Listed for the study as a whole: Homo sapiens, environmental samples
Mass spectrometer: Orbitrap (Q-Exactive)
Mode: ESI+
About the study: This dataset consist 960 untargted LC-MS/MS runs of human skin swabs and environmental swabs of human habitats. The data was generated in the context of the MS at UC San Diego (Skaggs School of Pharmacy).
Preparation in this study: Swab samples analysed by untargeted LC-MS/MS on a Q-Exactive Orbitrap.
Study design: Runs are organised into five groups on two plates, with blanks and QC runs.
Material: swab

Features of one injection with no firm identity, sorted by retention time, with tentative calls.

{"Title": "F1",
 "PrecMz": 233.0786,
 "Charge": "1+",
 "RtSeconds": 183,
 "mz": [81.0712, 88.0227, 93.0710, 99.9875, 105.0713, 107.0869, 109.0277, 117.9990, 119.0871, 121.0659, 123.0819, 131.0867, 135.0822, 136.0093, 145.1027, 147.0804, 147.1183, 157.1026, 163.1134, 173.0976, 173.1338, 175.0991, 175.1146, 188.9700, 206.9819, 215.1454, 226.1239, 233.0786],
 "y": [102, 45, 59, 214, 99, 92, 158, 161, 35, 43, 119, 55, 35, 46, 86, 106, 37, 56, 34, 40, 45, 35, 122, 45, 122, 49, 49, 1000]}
Ion formula probably C11H14NaO4+. A better scan would help confirm this.

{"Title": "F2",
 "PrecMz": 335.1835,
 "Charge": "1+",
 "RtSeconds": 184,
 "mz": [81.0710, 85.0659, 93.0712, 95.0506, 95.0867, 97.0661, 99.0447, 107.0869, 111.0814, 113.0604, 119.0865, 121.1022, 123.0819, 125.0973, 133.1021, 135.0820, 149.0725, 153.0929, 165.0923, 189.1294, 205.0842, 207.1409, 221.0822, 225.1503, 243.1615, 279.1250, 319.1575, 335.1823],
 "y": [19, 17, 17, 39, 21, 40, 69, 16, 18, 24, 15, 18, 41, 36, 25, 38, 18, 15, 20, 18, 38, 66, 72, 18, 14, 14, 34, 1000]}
Likely formula C17H28O5 ([M+Na]+, ion C17H28NaO5+).

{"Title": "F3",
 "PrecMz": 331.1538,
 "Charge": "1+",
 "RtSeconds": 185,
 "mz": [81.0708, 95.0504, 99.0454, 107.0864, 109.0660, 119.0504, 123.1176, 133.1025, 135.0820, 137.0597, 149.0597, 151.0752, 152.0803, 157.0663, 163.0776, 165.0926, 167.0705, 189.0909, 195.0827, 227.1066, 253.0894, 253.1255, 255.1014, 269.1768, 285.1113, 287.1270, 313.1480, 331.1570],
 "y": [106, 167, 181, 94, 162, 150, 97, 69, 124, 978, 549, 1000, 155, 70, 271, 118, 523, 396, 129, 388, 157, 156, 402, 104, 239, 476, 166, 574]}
By mass alone: 123.1176 C9H15+, 107.0864 C8H11+. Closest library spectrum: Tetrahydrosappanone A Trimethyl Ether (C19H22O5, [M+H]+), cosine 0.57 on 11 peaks; too weak to name it.
